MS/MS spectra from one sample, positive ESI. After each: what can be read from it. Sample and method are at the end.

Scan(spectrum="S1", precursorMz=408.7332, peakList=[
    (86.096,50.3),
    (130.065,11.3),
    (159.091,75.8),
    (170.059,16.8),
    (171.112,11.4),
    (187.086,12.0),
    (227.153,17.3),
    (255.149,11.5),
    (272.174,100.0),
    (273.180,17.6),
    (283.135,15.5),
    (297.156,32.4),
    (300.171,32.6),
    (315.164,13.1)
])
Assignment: By mass alone: 159.091 C10H11N2+, 130.065 C9H8N+, 86.096 C5H12N+. Possible markers: 159.091 (tryptophan immonium), 86.096 (leucine or isoleucine immonium). tR 4.3 min.

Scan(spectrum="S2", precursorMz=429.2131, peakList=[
    (86.096,21.0,"C5H12N+"),
    (120.080,29.3,"C8H10N+"),
    (130.064,36.0,"C9H8N+"),
    (132.081,65.8,"C9H10N+"),
    (144.081,25.6,"C10H10N+"),
    (159.091,100.0,"C10H11N2+"),
    (170.058,39.6,"C9H6N4+•"),
    (187.084,41.8),
    (188.065,22.3),
    (225.102,46.6,"C14H13N2O+"),
    (252.111,24.8),
    (270.122,68.2,"C12H18N2O5+•"),
    (371.157,19.0),
    (412.167,21.1)
])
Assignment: Tentative composition C22H29N4O5+. A better scan would help confirm this. Estimated probability 0.78. tR 4.3 min.

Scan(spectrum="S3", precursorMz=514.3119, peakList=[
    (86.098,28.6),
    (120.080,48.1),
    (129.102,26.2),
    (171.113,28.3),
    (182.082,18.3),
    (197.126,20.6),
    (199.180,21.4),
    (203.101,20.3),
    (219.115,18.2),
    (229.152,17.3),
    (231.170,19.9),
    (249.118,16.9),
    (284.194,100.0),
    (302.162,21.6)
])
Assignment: By mass alone: 171.113 C8H15N2O2+, 129.102 C6H13N2O+, 120.080 C8H10N+. Possible markers: 120.080 (phenylalanine immonium). tR 4.3 min.

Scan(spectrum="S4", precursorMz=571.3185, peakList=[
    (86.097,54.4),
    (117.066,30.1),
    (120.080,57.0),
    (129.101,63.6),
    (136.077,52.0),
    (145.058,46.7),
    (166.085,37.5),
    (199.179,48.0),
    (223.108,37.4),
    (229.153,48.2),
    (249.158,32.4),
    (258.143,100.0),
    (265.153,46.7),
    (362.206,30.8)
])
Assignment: By mass alone: 120.080 C8H10N+, 117.066 C4H9N2O2+, 86.097 C5H12N+. Possible markers: 120.080 (phenylalanine immonium), 86.097 (leucine or isoleucine immonium). tR 4.3 min.

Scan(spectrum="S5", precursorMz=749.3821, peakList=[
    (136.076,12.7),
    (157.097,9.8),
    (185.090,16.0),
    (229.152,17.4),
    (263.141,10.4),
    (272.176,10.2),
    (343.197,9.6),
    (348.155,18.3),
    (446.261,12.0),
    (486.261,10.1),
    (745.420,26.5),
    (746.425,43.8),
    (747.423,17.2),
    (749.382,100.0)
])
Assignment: By mass alone: 157.097 C7H13N2O2+, 136.076 C8H10NO+. Possible markers: 136.076 (tyrosine immonium). tR 4.3 min.

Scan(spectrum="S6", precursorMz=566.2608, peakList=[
    (86.098,18.7),
    (120.081,29.8,"C8H10N+"),
    (129.101,38.4,"C6H13N2O+"),
    (132.081,18.8,"C9H10N+"),
    (136.074,26.4,"C6H8N4+•"),
    (141.103,16.6,"C7H13N2O+"),
    (143.116,14.8),
    (159.093,100.0),
    (201.123,18.7,"C9H17N2O3+"),
    (254.164,16.2,"C16H20N3+"),
    (263.139,37.5,"C14H19N2O3+"),
    (264.141,15.9),
    (274.118,16.8,"C14H16N3O3+"),
    (335.138,46.9,"C20H19N2O3+")
])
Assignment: Tentative composition C29H36N5O7+. A better scan would help confirm this. Estimated probability 0.77. tR 4.4 min.
Candidates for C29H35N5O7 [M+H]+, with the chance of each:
- CC(C)C(NC(=O)C(Cc1c[nH]c2ccccc12)NC(=O)C(N)Cc1ccccc1)C(=O)NC(CC(=O)O)C(=O)O 0.10
- none of these 0.90

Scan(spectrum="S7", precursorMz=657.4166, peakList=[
    (86.097,14.5,"C5H12N+"),
    (182.083,13.6),
    (187.070,19.7,"C5H9N5O3+•"),
    (199.181,68.3,"C11H23N2O+"),
    (201.122,14.3),
    (227.173,50.3),
    (245.184,28.9),
    (284.199,26.9),
    (300.155,80.0,"C13H22N3O5+"),
    (385.244,35.0),
    (413.239,100.0,"C19H33N4O6+"),
    (498.328,22.0,"C24H44N5O6+"),
    (526.320,33.0),
    (657.417,34.6,"C31H57N6O9+ precursor")
])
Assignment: C31H57N6O9+; most likely C31H56N6O9 as [M+H]+. No structure assigned. Estimated probability 0.90. tR 4.4 min.

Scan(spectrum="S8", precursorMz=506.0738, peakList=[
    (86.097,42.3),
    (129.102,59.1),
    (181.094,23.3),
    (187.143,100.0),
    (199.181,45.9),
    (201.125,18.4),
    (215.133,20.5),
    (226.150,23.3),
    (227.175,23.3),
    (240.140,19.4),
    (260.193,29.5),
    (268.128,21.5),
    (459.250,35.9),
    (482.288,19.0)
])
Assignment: By mass alone: 129.102 C6H13N2O+, 86.097 C5H12N+. Possible markers: 86.097 (leucine or isoleucine immonium). tR 4.4 min.

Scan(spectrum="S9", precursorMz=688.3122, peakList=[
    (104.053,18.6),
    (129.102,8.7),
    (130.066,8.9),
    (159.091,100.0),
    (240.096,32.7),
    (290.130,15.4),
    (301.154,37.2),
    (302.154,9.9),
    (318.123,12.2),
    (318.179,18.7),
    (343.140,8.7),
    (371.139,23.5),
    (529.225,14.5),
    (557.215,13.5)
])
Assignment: By mass alone: 159.091 C10H11N2+, 129.102 C6H13N2O+. Possible markers: 159.091 (tryptophan immonium). tR 4.4 min.

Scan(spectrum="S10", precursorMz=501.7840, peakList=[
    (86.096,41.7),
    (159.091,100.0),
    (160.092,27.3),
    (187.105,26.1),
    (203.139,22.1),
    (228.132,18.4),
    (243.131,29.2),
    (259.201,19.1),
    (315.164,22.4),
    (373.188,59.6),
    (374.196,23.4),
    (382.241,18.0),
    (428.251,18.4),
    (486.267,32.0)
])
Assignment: By mass alone: 159.091 C10H11N2+, 86.096 C5H12N+. Possible markers: 159.091 (tryptophan immonium), 86.096 (leucine or isoleucine immonium). tR 4.4 min.

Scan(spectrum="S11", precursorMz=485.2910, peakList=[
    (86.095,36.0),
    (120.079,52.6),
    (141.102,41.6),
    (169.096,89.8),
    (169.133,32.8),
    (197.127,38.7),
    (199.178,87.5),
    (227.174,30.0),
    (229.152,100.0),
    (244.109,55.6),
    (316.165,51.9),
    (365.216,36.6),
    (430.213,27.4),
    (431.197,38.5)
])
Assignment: By mass alone: 141.102 C7H13N2O+. tR 4.5 min.

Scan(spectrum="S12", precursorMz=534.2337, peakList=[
    (98.021,6.1),
    (110.065,6.5),
    (113.108,5.4,"C6H13N2+"),
    (120.081,29.3,"C8H10N+"),
    (130.066,10.5,"C9H8N+"),
    (144.083,11.0),
    (159.091,100.0,"C10H11N2+"),
    (160.094,6.1),
    (187.084,29.9),
    (195.076,5.2,"C9H11N2O3+"),
    (197.127,5.5),
    (230.113,6.1,"C9H16N3O4+"),
    (335.137,13.8),
    (368.234,5.0)
])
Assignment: C28H32N5O6+; most likely C28H31N5O6 as [M+H]+. No structure assigned. Estimated probability 0.74. tR 4.5 min.

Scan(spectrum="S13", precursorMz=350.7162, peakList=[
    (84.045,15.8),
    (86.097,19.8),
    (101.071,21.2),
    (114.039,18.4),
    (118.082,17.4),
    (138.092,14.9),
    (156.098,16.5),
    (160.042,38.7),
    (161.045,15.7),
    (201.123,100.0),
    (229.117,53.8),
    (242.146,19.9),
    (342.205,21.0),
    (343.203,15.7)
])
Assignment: By mass alone: 101.071 C4H9N2O+. tR 4.5 min.

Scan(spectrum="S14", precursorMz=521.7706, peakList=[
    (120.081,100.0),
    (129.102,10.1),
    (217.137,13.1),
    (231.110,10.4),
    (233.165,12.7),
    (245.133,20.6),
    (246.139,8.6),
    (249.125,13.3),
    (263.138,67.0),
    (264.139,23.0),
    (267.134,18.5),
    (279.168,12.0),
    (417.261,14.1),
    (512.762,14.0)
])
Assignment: By mass alone: 129.102 C6H13N2O+, 120.081 C8H10N+. Possible markers: 120.081 (phenylalanine immonium). tR 4.6 min.

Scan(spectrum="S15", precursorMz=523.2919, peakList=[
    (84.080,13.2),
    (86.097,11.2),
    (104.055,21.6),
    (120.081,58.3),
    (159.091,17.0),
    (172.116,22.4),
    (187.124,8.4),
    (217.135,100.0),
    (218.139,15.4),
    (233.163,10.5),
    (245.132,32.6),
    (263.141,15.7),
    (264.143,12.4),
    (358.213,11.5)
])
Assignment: Tentative composition C26H43N4O5S+. A better scan would help confirm this. tR 4.6 min.

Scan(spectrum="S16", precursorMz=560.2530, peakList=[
    (120.078,12.8),
    (130.064,13.7,"C9H8N+"),
    (159.092,100.0,"C10H11N2+"),
    (160.099,7.4),
    (167.082,18.1,"C8H11N2O2+"),
    (184.073,5.2),
    (187.085,18.4,"C9H9N5+•"),
    (188.088,5.0),
    (195.073,5.8,"C4H11N4O5+"),
    (270.136,4.8,"C10H24NO5S+"),
    (272.173,5.0),
    (301.153,19.4),
    (318.180,6.2,"C17H24N3O3+"),
    (429.155,9.1)
])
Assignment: C27H38N5O6S+; most likely C27H37N5O6S as [M+H]+. No structure assigned. A better scan would help confirm this. Estimated probability 0.74. tR 4.6 min.

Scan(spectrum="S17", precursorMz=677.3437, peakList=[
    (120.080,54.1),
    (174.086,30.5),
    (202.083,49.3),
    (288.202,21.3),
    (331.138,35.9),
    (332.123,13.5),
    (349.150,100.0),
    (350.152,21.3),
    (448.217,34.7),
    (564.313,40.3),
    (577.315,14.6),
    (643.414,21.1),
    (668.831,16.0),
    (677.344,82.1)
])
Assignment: By mass alone: 174.086 C6H12N3O3+, 120.080 C8H10N+. Possible markers: 120.080 (phenylalanine immonium). tR 4.6 min.

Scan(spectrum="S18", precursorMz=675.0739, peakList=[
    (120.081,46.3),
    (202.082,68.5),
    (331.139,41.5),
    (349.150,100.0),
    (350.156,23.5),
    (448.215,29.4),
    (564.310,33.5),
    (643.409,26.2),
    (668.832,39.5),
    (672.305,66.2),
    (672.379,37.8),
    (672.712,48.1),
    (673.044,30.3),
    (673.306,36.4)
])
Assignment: By mass alone: 120.081 C8H10N+. Possible markers: 120.081 (phenylalanine immonium). tR 4.6 min.

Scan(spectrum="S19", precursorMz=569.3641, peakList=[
    (129.101,14.1),
    (201.123,35.3,"C9H17N2O3+"),
    (229.119,40.3),
    (229.153,100.0),
    (230.158,10.6),
    (242.149,14.2,"C11H20N3O3+"),
    (243.153,6.6),
    (328.221,8.9),
    (342.200,8.2),
    (389.760,7.6),
    (440.317,13.6),
    (470.261,9.7,"C21H36N5O7+ (C6H13N lost)"),
    (551.358,8.6),
    (555.378,7.5)
])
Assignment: Tentative composition C27H49N6O7+. A better scan would help confirm this. Estimated probability 0.78. tR 4.7 min.

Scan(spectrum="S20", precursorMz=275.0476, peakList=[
    (86.006,5.2,"C3H4NS+"),
    (110.972,5.6),
    (116.052,14.6),
    (133.107,5.5),
    (135.078,6.0),
    (136.953,9.2),
    (144.044,100.0,"C9H6NO+"),
    (145.045,10.2),
    (162.099,7.6),
    (163.109,6.0),
    (172.037,9.7),
    (181.088,5.3),
    (186.016,6.5),
    (188.985,5.0)
])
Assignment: C13H11N2O3S+; most likely C13H10N2O3S as [M+H]+. No structure assigned. Estimated probability 0.79. tR 4.8 min.
Candidates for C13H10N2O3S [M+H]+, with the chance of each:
- Indolokine A4, O=C(C1=NC(C(=O)O)CS1)c1c[nH]c2ccccc12 0.20
- none of these 0.80

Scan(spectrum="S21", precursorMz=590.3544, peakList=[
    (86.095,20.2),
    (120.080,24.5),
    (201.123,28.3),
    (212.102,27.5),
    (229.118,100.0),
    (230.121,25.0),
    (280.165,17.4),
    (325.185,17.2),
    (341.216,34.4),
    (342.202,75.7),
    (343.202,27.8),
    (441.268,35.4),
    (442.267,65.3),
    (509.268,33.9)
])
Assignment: By mass alone: 120.080 C8H10N+. Possible markers: 120.080 (phenylalanine immonium). tR 4.8 min.

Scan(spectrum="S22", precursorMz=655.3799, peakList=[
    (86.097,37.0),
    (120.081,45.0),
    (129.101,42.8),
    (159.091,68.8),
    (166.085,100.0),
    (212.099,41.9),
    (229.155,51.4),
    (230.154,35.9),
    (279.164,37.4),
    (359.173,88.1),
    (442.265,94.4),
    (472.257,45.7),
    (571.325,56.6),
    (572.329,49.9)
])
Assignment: By mass alone: 159.091 C10H11N2+, 120.081 C8H10N+, 86.097 C5H12N+. Possible markers: 159.091 (tryptophan immonium), 120.081 (phenylalanine immonium), 86.097 (leucine or isoleucine immonium). tR 4.8 min.

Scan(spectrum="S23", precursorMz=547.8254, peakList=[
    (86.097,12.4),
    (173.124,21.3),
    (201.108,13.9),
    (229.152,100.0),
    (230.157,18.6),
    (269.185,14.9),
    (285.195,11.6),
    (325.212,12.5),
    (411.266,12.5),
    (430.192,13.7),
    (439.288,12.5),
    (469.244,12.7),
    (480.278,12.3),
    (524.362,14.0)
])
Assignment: By mass alone: 86.097 C5H12N+. tR 4.9 min.

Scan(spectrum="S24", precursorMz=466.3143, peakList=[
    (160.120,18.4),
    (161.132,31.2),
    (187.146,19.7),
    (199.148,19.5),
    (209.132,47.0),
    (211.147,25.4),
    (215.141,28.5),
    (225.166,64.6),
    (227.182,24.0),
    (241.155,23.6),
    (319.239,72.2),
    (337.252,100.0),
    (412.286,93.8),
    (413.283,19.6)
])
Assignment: C26H44NO6+; most likely C26H40O6 as [M+NH4]+. No structure assigned. tR 5.1 min.

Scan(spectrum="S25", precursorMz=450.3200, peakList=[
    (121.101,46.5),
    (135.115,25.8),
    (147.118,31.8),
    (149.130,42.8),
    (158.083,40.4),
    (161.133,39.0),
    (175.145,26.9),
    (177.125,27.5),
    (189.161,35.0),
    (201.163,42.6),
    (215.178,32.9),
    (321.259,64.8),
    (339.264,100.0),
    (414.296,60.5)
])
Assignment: Composition C26H44NO5+; not identified further. A better scan would help confirm this. tR 5.6 min.

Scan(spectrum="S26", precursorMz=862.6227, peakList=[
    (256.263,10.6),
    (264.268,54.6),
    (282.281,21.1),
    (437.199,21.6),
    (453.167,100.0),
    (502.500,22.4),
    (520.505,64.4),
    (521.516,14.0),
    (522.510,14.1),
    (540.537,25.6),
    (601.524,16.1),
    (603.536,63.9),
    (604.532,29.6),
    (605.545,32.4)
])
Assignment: Tentative composition C46H88NO13+. tR 6.1 min.

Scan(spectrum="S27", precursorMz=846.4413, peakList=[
    (119.085,60.3,"C9H11+"),
    (120.090,6.8),
    (133.064,2.0),
    (135.079,22.5,"C9H11O+"),
    (147.064,5.4,"C6H11O4+"),
    (184.074,5.2),
    (281.138,28.0,"C15H21O5+"),
    (282.142,3.8),
    (295.115,2.6),
    (415.210,100.0,"C24H31O6+"),
    (416.214,26.9),
    (417.215,4.0),
    (432.233,3.7),
    (437.192,43.9)
])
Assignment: Tentatively Austinoneol, C=C1C2(C)CC3=C(C)C4(C=CC(=O)OC4(C)C)CCC3(C)C1(C(=O)OC)C(=O)C2O or a related isomer (C24H30O6, [2M+NH4]+). This ion alone may not settle the call. Estimated probability 0.51. tR 6.1 min.

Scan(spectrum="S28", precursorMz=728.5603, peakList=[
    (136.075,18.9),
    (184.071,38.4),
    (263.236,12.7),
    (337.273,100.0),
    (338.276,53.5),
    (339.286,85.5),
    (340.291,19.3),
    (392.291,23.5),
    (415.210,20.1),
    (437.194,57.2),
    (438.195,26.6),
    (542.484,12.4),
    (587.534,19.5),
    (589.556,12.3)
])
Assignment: Composition C41H79NO7P+; not identified further. A better scan would help confirm this. tR 6.2 min.

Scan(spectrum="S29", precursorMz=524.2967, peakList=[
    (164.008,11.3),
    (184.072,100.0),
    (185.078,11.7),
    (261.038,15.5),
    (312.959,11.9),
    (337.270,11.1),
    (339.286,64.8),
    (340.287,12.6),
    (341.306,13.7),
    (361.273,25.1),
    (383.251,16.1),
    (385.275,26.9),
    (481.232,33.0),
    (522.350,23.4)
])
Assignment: Tentative composition C24H47NO9P+. A better scan would help confirm this. tR 6.4 min.

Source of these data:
Source: Homo sapiens
Mass spectrometer: maXis
Extract: ethyl acetate and methanol
Clinical group: cystic fibrosis
Material: sputum
Method: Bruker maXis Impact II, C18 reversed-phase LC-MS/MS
Dataset: Longitudinal CF Sputum Samples
Repository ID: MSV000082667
